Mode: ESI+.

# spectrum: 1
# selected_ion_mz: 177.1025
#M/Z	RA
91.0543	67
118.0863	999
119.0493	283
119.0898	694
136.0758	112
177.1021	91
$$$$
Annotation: Best ion formula, uncertain: C10H13N2O+. This spectrum alone may not be enough to confirm it. Some main peaks are unassigned, so the spectrum may be mixed. Retention 445 s.

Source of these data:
Source: Mus musculus
Acquired on: Q Exactive
Method: Q Exactive; 13C6-glucose labelling
Material: bone marrow-derived macrophages
Data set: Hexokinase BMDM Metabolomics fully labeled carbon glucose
Keywords: Hexokinase
